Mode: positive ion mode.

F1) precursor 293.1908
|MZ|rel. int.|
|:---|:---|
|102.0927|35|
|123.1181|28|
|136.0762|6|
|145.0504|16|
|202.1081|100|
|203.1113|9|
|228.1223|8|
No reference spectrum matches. Formula: undetermined. Small ions: 123.1181 C9H15+, 102.0927 C5H12NO+. It comes off at 2.6 min.

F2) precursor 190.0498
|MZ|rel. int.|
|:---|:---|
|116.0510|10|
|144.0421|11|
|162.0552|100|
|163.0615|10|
[M+H]+ of C10H7NO3; best candidate, uncertain: Kynurenic acid, O=C(O)c1cc(=O)c2ccccc2[nH]1. A better scan would help confirm this. It comes off at 1.2 min.
Structure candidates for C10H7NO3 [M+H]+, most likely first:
  60% Kynurenic acid, O=C(O)c1cc(=O)c2ccccc2[nH]1
  4% 8-hydroxy-2-quinolinecarboxylic acid, O=C(O)c1ccc2cccc(O)c2n1
  36% something else

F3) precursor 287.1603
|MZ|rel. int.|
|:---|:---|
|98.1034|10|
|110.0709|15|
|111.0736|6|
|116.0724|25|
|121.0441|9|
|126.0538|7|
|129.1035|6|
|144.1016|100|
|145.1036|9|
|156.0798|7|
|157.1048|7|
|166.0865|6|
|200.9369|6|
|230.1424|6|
Ion C13H23N2O5+, likely [M+H]+ of C13H22N2O5; structure open. Class: Carboxylic acids and derivatives. It comes off at 1.1 min.

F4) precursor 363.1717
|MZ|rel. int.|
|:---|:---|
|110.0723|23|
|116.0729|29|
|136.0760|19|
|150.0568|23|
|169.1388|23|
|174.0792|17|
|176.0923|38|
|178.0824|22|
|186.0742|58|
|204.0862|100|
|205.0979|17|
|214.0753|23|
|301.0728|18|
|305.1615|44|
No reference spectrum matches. Formula: undetermined. It comes off at 2.5 min.

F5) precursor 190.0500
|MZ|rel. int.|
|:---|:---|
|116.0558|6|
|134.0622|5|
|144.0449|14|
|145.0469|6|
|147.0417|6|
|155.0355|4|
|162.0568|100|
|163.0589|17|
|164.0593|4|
Ion formula C10H8NO3+; adduct and structure open. A better scan would help confirm this. It comes off at 1.2 min.

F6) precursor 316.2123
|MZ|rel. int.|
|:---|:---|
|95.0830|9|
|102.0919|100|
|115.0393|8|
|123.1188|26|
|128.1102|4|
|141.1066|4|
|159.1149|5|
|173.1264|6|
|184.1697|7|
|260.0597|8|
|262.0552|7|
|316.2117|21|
Ion C16H30NO5+, likely [M+H]+ of C16H29NO5; structure open. A better scan would help confirm this. It comes off at 2.3 min.
Structure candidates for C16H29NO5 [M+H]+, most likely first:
  9% COC(=O)CCC(=O)OCCN1C(C)(C)CC(O)CC1(C)C
  3% CC1(C)CC(OC(=O)CCCC(=O)O)CC(C)(C)N1CCO (in silico)
  88% something else

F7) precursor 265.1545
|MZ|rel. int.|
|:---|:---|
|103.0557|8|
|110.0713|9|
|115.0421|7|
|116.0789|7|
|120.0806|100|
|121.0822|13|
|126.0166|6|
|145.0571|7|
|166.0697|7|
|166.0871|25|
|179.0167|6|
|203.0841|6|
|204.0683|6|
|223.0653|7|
Ion C14H21N2O3+, likely [M+H]+ of C14H20N2O3; structure open. A better scan would help confirm this. It comes off at 2.1 min.
Structure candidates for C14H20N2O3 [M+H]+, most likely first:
  12% Phenylalanylvaline, CC(C)C(NC(=O)C(N)Cc1ccccc1)C(=O)O
  88% something else

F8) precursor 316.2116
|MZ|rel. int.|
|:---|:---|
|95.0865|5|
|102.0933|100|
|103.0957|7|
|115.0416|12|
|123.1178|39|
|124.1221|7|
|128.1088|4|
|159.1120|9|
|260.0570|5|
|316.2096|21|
Ion formula C16H30NO5+; adduct and structure open. A better scan would help confirm this. Much of the strong signal is not assigned to this ion. It comes off at 2.3 min.

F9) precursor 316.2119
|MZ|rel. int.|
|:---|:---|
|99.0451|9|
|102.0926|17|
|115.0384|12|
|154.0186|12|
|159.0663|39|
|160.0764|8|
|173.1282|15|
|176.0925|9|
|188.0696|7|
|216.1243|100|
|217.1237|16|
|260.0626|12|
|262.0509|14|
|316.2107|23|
Ion C16H30NO5+, likely [M+H]+ of C16H29NO5; structure open. It comes off at 1.5 min.
Structure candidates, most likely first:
  25% COC(=O)CCC(=O)OCCN1C(C)(C)CC(O)CC1(C)C as [M+H]+
  14% C=C(CC(=O)OC)OOCCN1C(C)(C)CC(O)CC1(C)C as [M+H]+
  5% Artemether, COC1OC2OC3(C)CCC4C(C)CCC(C1C)C24OO3 as [M+NH4]+
  4% COC(=O)CCC(=O)OCCN1C(C)(C)CCC(O)C1(C)C as [M+H]+
  52% something else

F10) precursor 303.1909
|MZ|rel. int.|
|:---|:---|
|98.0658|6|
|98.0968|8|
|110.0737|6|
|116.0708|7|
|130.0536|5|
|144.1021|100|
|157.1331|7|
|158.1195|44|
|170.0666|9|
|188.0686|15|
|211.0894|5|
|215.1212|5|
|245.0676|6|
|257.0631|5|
Ion C14H27N2O5+, likely [M+H]+ of C14H26N2O5; structure open. It comes off at 2.2 min.

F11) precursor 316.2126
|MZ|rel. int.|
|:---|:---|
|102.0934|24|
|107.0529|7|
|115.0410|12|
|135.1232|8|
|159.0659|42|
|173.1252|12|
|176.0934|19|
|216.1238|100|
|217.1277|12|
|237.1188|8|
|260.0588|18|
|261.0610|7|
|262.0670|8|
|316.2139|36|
Ion C16H30NO5+, likely [M+H]+ of C16H29NO5; structure open. A better scan would help confirm this. It comes off at 1.5 min.
Structure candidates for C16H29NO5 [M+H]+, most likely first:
  15% COC(=O)CCC(=O)OCCN1C(C)(C)CC(O)CC1(C)C
  7% C=C(CC(=O)OC)OOCCN1C(C)(C)CC(O)CC1(C)C
  78% something else

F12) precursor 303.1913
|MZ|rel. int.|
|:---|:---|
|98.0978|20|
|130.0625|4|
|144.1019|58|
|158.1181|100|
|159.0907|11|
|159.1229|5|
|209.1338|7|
Ion C14H27N2O5+, likely [M+H]+ of C14H26N2O5; structure open. Class: Carboxylic acids and derivatives. It comes off at 2.6 min.

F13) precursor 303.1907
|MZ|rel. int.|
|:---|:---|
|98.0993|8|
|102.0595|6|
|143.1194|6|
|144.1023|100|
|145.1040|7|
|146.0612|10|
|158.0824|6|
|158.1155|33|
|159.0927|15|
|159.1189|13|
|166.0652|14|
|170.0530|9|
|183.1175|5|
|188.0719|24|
Best ion formula, uncertain: C14H27N2O5+. It comes off at 2.3 min.

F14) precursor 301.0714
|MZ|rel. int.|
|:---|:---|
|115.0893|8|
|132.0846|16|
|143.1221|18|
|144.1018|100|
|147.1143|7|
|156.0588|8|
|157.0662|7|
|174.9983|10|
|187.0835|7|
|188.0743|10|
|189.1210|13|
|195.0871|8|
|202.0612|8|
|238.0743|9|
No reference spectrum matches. Formula: undetermined. It comes off at 2.4 min.

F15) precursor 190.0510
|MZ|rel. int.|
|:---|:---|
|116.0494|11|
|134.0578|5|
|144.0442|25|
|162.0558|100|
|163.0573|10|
Likely Kynurenic acid, O=C(O)c1cc(=O)c2ccccc2[nH]1 (C10H7NO3, [M+H]+). It comes off at 1.2 min.
Structure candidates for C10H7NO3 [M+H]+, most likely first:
  80% Kynurenic acid, O=C(O)c1cc(=O)c2ccccc2[nH]1
  5% 8-hydroxy-2-quinolinecarboxylic acid, O=C(O)c1ccc2cccc(O)c2n1
  15% something else

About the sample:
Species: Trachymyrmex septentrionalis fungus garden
Mass spectrometer: maXis
Material: fungus garden
Extract: dichloromethane:methanol 2:1
Method: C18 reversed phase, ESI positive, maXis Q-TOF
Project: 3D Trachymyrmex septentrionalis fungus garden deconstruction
